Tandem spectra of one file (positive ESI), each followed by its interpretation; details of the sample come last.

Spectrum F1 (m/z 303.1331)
(69.0334, 1.14)
(72.0807, 7.75) C4H10N+
(102.0911, 2.53) C5H12NO+
(108.0805, 54.88) C7H10N+ (C9H9NO4 lost)
(109.0839, 2.24)
(113.0594, 23.54) C6H9O2+ (C10H10N2O2 lost)
(130.0649, 1.51)
(132.0568, 1.11)
(132.0805, 1.14)
(134.0961, 4.01) C9H12N+ (C7H7NO4 lost)
(144.0803, 1.54)
(150.0183, 2.23) C7H4NO3+ (C9H15NO lost)
(159.0913, 3.86) C10H11N2+ (C6H8O4 lost)
(188.0701, 7.50) C11H10NO2+ (C5H9NO2 lost)
(205.0970, 6.11) C11H13N2O2+ (C5H6O2 lost)
(261.0746, 1.58)
(285.0746, 2.03)
(287.1382, 2.66)
(303.1329, 100.00) C16H19N2O4+ precursor
Interpretation: Tentative composition C16H19N2O4+. Confidence 0.82. RT = 2.6 min

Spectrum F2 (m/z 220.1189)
(67.0541, 2.61)
(69.0333, 5.11) C4H5O+ (C6H9N5 lost)
(80.0260, 5.05)
(90.9764, 4.46)
(111.0438, 8.44)
(120.0571, 12.90)
(123.1166, 2.80)
(136.0615, 100.00) C5H6N5+ (C5H8O lost)
(147.0802, 4.06)
(148.0614, 2.71)
(161.0591, 4.14)
(163.0746, 3.64)
(175.0749, 15.86)
(177.0898, 3.18)
(179.0700, 3.42)
(185.0817, 5.43) C10H9N4+ (H2O + NH3 lost)
(191.0697, 6.22)
(193.0851, 4.45)
(201.0552, 3.26)
(202.1082, 12.56) C10H12N5+ (H2O lost)
(203.0696, 8.29)
(220.1184, 42.75) C10H14N5O+ precursor
Interpretation: Tentatively Zeatin, CC(=CCNc1nc[nH]c2ncnc1-2)CO (C10H13N5O, [M+H]+). Confidence 0.64. RT = 0.7 min.
Ranked candidates for C10H13N5O [M+H]+: Zeatin, CC(=CCNc1nc[nH]c2ncnc1-2)CO 0.64 | none of these 0.36

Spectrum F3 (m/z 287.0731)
(69.0334, 8.42) C4H5O+
(81.0697, 3.58)
(97.0281, 4.52) C5H5O2+ (C5H11NaO6 lost)
(113.0344, 5.65)
(113.0594, 100.00) C6H9O2+ (C4H7NaO6 lost)
(115.0386, 3.35)
(133.1013, 2.50)
(165.0542, 11.04) C9H9O3+ (CH7NaO5 lost)
(195.0262, 12.56) C7H8NaO5+ (C3H8O3 lost)
(223.0333, 3.31)
(255.0466, 4.53) C9H12NaO7+ (CH4O lost)
(269.0799, 9.87)
(287.0741, 3.97) C10H16NaO8+ precursor
Interpretation: Tentative composition C10H16NaO8+. Another ion of the same compound would help confirm this. Confidence 0.77. RT = 0.9 min

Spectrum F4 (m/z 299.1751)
(57.0701, 1.50)
(69.0697, 1.63)
(81.0697, 1.95)
(95.0853, 2.00)
(107.0489, 67.43) C7H7O+ (C11H16N2O lost)
(108.0521, 2.26)
(121.0648, 1.48)
(133.0645, 10.55) C9H9O+ (C9H14N2O lost)
(148.0752, 2.97) C9H10NO+ (C9H13NO lost)
(150.0910, 9.38) C9H12NO+ (C9H11NO lost)
(162.0908, 3.85) C10H12NO+ (C8H11NO lost)
(176.1066, 3.50) C11H14NO+ (C7H9NO lost)
(179.1175, 2.56)
(191.1178, 2.06)
(193.1335, 2.31)
(282.1479, 1.54)
(299.1745, 100.00) C18H23N2O2+ precursor
Interpretation: Tentative composition C18H23N2O2+. Confidence 0.84. RT = 0.4 min

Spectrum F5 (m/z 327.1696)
(62.0601, 3.88) C2H8NO+
(67.0541, 1.81) C5H7+
(69.0697, 2.92) C5H9+
(70.0650, 3.31) C4H8N+
(81.0697, 6.47) C6H9+
(83.0604, 2.35) C4H7N2+
(93.0697, 1.93) C7H9+
(95.0851, 2.78) C7H11+
(97.1010, 1.86) C7H13+
(109.1005, 2.50) C8H13+
(136.0752, 6.63) C8H10NO+ (C11H13NO2 lost)
(137.0586, 2.65) C8H9O2+ (C11H14N2O lost)
(178.0859, 2.02) C10H12NO2+ (C9H11NO lost)
(190.1101, 1.91)
(191.1175, 41.85) C11H15N2O+ (C8H8O2 lost)
(192.1212, 1.83)
(213.1226, 6.04) C10H17N2O3+ (C9H6 lost)
(220.1203, 6.54) C12H16N2O2+•
(253.9972, 2.26)
(262.8766, 1.95)
(278.9920, 2.11)
(327.1694, 100.00) C19H23N2O3+ precursor
Interpretation: C19H23N2O3+; most likely C19H22N2O3 as [M+H]+. No structure assigned. Confidence 0.84. RT = 0.7 min.
Ranked candidates for C19H24N2O4 [M+H-H2O]+: COc1ccccc1N1CCN(CC(O)c2ccc(O)c(O)c2)CC1 0.10 | none of these 0.90

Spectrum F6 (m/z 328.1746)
(69.0697, 7.17) C5H9+
(70.0650, 64.31)
(73.0283, 7.70) C3H5O2+
(86.0961, 15.38)
(89.0594, 14.71) C4H9O2+
(93.0697, 5.91) C7H9+
(95.0489, 6.53) C6H7O+
(97.0647, 10.04) C6H9O+
(119.0487, 5.99) C8H7O+
(133.0856, 9.21) C6H13O3+ (C10H13NO3 lost)
(136.0755, 100.00)
(166.0858, 7.48) C9H12NO2+ (C7H14O4 lost)
(169.1331, 10.00)
(183.1487, 12.10)
(211.1438, 13.16)
(215.1385, 90.62)
(237.1119, 6.99) C13H17O4+ (C3H9NO2 lost)
(265.1063, 10.24) C14H17O5+ (C2H9NO lost)
(283.1166, 17.40) C14H19O6+ (C2H7N lost)
(283.1731, 9.47)
(287.0884, 8.17)
(328.1737, 6.03) C16H26NO6+ precursor
Interpretation: Tentative composition C16H26NO6+. Another ion of the same compound would help confirm this. Confidence 0.72. RT = 2.6 min

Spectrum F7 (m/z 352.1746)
(100.0755, 13.56) C5H10NO+
(107.0489, 2.73)
(123.0438, 2.88)
(133.0647, 2.59)
(136.0616, 2.08)
(142.1224, 100.00) C8H16NO+
(143.1259, 4.52)
(162.0910, 4.47) C10H12NO+ (C8H14O5 lost)
(190.0859, 4.80) C11H12NO2+ (C7H14O4 lost)
(193.0491, 3.60)
(204.1016, 9.81) C12H14NO2+ (C6H12O4 lost)
(310.1416, 3.92)
(352.1744, 20.23) C18H26NO6+ precursor
Interpretation: Tentative composition C18H26NO6+. Confidence 0.84. RT = 2.7 min

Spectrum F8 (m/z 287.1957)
(69.0335, 8.22) C4H5O+
(70.0652, 3.07)
(104.9711, 3.10)
(113.0594, 84.96) C6H9O2+ (C8H18N2O2 lost)
(118.0862, 5.00) C5H12NO2+ (C9H15NO2 lost)
(136.0616, 5.57)
(144.1016, 100.00) C7H14NO2+ (C7H13NO2 lost)
(145.1049, 3.80)
(152.0567, 3.92)
(159.0626, 4.37)
(165.0541, 11.94)
(168.9423, 4.17)
(205.0242, 3.35)
(223.0336, 40.77)
(239.9482, 3.82)
(246.9712, 3.59)
(257.9593, 3.21)
(259.0606, 3.31)
(264.9819, 6.14)
(268.9950, 3.14)
(269.0800, 9.98)
(287.1988, 8.69) C14H27N2O4+ precursor
Interpretation: Tentative composition C14H27N2O4+. Likely class: Carboxylic acids and derivatives. Confidence 0.84. RT = 0.3 min

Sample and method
Organism listed for the study: Alternaria
Acquired on: Q Exactive
Sample metadata: material: fungal culture extract; extract: ethyl acetate; time: 3 weeks; method: C18 reverse phase, positive ESI, Q Exactive
Data set: Chemical and Genetic Fungal Diversity
